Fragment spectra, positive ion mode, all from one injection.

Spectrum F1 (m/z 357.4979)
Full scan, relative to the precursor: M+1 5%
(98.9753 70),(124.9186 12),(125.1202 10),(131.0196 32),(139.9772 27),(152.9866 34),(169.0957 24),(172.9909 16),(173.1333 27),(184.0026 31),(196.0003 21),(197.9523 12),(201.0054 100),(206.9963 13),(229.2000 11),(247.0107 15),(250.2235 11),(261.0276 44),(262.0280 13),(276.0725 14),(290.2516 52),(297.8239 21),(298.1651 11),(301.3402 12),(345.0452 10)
Likely multiply charged ion. Another ion of the same compound would help confirm this. Observed at 4.9 min. Energy setting: 10.

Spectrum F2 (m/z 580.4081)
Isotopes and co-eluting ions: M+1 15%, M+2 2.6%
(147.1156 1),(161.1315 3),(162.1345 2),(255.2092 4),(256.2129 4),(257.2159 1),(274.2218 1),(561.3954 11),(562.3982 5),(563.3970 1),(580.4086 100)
Unassigned. Observed at 5.0 min. Energy setting: 10.

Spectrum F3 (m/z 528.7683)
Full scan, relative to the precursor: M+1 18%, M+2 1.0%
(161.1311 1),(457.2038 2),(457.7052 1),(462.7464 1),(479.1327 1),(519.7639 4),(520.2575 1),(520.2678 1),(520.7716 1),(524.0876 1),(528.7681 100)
Likely multiply charged ion. Another ion of the same compound would help confirm this. Observed at 4.9 min. Energy setting: 10.

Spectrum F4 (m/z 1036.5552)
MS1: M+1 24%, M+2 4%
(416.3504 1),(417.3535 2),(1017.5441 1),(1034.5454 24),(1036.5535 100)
Ion formula C50H84NO21+; adduct and structure open. Class: Steroids and steroid derivatives. What was isolated is the M+2 isotope of that ion. Observed at 5.0 min. Energy setting: 10.

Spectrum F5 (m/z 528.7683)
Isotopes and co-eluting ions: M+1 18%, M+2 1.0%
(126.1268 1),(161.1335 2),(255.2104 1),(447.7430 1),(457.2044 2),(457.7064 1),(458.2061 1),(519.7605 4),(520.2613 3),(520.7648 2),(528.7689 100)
Likely multiply charged ion. Another ion of the same compound would help confirm this. Observed at 5.0 min. Energy setting: 10.

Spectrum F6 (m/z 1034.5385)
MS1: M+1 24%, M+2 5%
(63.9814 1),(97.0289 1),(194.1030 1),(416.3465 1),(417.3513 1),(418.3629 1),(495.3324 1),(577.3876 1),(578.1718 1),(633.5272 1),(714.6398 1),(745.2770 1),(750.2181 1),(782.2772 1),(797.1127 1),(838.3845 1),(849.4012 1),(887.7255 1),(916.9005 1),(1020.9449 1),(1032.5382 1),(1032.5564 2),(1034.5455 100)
Ion formula C50H84NO21+; adduct and structure open. A better scan would help confirm this. Observed at 4.9 min. Energy setting: 10.

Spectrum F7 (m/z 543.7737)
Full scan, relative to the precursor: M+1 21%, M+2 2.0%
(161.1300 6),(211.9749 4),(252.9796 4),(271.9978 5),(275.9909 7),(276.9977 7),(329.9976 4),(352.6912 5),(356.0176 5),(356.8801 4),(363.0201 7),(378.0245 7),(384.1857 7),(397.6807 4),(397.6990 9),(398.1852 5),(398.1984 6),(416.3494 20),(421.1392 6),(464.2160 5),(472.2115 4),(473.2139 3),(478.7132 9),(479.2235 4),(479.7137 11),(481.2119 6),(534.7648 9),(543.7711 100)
Likely multiply charged ion. Another ion of the same compound would help confirm this. Observed at 4.9 min. Energy setting: 10.

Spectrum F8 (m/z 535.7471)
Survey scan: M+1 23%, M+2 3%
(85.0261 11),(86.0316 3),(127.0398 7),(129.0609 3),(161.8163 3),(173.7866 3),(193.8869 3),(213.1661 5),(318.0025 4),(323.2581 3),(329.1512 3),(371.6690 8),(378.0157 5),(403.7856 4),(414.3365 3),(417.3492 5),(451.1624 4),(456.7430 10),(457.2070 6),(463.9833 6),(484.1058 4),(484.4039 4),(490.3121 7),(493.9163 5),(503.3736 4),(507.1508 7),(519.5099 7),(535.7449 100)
Likely multiply charged ion. Another ion of the same compound would help confirm this. Observed at 4.9 min. Energy setting: 10.

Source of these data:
MS platform: Waters SYNAPT G2-S
